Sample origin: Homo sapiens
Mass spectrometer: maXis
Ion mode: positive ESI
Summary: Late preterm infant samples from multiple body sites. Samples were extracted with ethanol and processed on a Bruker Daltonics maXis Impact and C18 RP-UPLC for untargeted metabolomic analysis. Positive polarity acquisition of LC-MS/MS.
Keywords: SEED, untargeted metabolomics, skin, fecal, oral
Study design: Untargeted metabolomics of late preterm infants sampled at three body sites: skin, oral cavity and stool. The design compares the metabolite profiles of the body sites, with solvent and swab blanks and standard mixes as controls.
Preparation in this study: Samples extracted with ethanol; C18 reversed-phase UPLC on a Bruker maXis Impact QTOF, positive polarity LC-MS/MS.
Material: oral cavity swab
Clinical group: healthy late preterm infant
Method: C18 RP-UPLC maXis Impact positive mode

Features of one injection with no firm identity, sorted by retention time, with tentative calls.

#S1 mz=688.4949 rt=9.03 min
DOMINANT (over 30%)	117.0914 [C6H13O2+]; 175.1339 [C9H19O3+]; 209.0811 [C11H13O4+]; 227.1319; 389.2523 [C20H37O7+]; 435.1986; 447.2967 [C23H43O8+]; 483.3694 [C28H51O6+]; 503.3380; 505.3509; 563.3829 [C29H55O10+]; 685.4772; 686.4631; 686.9642
Identity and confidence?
Ion formula probably C37H70NO10+. Another ion of the same compound would help confirm this. Estimated probability 0.72.

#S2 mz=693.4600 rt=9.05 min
DOMINANT (over 30%)	693.4609 [precursor]
INTERMEDIATE (5 to 30%)	437.2190 [C21H34NaO8+]; 505.3544; 691.4453
MINOR (up to 5%)	189.1129 [C9H17O4+]; 209.0792 [C9H14NaO4+]; 211.0963; 227.1295 [C12H19O4+]; 435.2024 [C21H32NaO8+]; 438.2221; 483.3715; 484.3793; 506.3581; 690.4744
What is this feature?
Ion formula C37H66NaO10+; adduct and structure open. Likely class: Glycerolipids. A better scan would help confirm this. Estimated probability 0.97.

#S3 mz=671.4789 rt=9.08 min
DOMINANT (over 30%)	189.1136 [C9H17O4+]; 227.1302 [C12H19O4+]; 397.2262 [C21H33O7+]; 415.2362 [C21H35O8+]; 483.3736 [C28H51O6+]
INTERMEDIATE (5 to 30%)	97.1028 [C7H13+]; 125.0970 [C8H13O+]; 143.1090 [C8H15O2+]; 171.1026 [C9H15O3+]; 228.1324; 398.2277; 484.3735; 653.4662 [C37H65O9+ loss of H2O]; 671.4878
Best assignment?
Ion formula probably C37H67O10+.

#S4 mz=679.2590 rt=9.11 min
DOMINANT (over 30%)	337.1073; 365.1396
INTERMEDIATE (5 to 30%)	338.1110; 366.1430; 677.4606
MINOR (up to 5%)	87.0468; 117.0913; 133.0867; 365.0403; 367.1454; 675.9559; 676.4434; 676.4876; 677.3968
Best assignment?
Candidate ion formulas, none certain: C31H44NaO15+ 0.11.

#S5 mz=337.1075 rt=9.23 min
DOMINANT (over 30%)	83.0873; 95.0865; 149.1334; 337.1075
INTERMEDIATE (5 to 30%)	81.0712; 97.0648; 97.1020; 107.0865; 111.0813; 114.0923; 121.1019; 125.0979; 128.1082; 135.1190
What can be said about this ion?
Ion formula probably C18H18NaO5+. A better scan would help confirm this.

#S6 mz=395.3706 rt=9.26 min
DOMINANT (over 30%)	95.0866 [C7H11+]; 131.0866 [C10H11+]; 133.1019 [C10H13+]; 145.1025 [C11H13+]; 147.1182 [C11H15+]; 159.1183 [C12H15+]; 395.3706 [precursor]
INTERMEDIATE (5 to 30%)	81.0710 [C6H9+]; 105.0709 [C8H9+]; 109.1021 [C8H13+]; 157.1025 [C12H13+]; 161.1339 [C12H17+]; 173.1339 [C13H17+]; 199.1495 [C15H19+]
Annotation?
Ion C29H47+, likely [M+H-2H2O]+ of C29H50O2; structure open. Estimated probability 0.90.

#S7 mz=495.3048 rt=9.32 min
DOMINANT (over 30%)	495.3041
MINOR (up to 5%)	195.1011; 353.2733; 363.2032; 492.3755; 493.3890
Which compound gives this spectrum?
Ion formula C29H45NaO3P+; adduct and structure open. Another ion of the same compound would help confirm this.

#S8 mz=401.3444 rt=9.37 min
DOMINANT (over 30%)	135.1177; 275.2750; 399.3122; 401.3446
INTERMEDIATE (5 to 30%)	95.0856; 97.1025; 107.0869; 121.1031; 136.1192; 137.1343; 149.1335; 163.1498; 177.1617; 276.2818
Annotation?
By mass alone: 163.1498 C12H19+, 137.1343 C10H17+, 121.1031 C9H13+, 107.0869 C8H11+, 97.1025 C7H13+.
